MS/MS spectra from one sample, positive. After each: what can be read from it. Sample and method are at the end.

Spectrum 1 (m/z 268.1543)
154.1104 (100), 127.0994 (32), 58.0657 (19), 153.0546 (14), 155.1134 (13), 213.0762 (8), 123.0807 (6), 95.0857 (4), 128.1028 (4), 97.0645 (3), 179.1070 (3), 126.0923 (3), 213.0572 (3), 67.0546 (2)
Best ion formula, uncertain: C14H22NO4+. This ion alone may not settle the call. Much of the strong signal is not assigned to this ion. Observed at 4.1 min.

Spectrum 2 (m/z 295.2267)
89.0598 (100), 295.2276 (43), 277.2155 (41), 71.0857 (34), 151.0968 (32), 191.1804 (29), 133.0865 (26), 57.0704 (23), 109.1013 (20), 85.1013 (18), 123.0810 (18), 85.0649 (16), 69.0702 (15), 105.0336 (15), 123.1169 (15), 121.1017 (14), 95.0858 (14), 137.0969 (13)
Likely formula C18H30O3 ([M+H]+, ion C18H31O3+). Observed at 5.4 min.
Assigned peaks: 295.2276 C18H31O3+ (precursor) | 277.2155 C18H29O2+ loss of H2O | 191.1804 C14H23+ loss of C4H8O3 | 137.0969 C9H13O+ loss of C9H18O2 | 123.1169 C9H15+ loss of C9H16O3 | 123.0810 C8H11O+ loss of C10H20O2 | 121.1017 C9H13+ loss of C9H18O3 | 109.1013 C8H13+ loss of C10H18O3 | 105.0336 C7H5O+ loss of C11H26O2 | 95.0858 C7H11+ | 85.1013 C6H13+ | 85.0649 C5H9O+ | 71.0857 C5H11+ | 69.0702 C5H9+ | 57.0704 C4H9+

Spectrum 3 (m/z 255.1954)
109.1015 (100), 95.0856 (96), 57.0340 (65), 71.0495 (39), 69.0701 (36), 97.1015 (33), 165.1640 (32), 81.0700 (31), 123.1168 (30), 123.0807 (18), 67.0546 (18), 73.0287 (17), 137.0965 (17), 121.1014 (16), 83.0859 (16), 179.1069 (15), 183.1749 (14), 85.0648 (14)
Likely formula C15H26O3 ([M+H]+, ion C15H27O3+). Observed at 6.0 min.
Assigned peaks: 183.1749 C12H23O+ loss of C3H4O2 | 165.1640 C12H21+ loss of C3H6O3 | 137.0965 C9H13O+ loss of C6H14O2 | 123.1168 C9H15+ loss of C6H12O3 | 123.0807 C8H11O+ loss of C7H16O2 | 121.1014 C9H13+ loss of C6H14O3 | 109.1015 C8H13+ loss of C7H14O3 | 97.1015 C7H13+ loss of C8H14O3 | 95.0856 C7H11+ loss of C8H16O3 | 85.0648 C5H9O+ loss of C10H18O2 | 83.0859 C6H11+ loss of C9H16O3 | 81.0700 C6H9+ loss of C9H18O3 | 73.0287 C3H5O2+ loss of C12H22O | 71.0495 C4H7O+ loss of C11H20O2 | 69.0701 C5H9+ loss of C10H18O3 | 67.0546 C5H7+ loss of C10H20O3 | 57.0340 C3H5O+ loss of C12H22O2

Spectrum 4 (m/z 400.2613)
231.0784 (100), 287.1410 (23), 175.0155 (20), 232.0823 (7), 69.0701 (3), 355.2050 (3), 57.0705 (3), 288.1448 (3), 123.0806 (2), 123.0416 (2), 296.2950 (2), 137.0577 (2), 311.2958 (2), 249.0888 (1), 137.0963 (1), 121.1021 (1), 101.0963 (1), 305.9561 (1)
Candidate ion formulas, none certain: C21H39NO4P+, score 0.77. Under C21H39NO4P+: fragments: 287.1410 C14H24O4P+, 231.0784 C10H16O4P+, 175.0155 C6H8O4P+. Observed at 6.1 min.

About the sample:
Source: Homo sapiens
Instrument: Q Exactive
Method: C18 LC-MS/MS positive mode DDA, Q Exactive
Material: tooth crown (enamel and dentin)
Treatment: no bleaching (control)
Project: phase 3 300 human teeth samples
Tags: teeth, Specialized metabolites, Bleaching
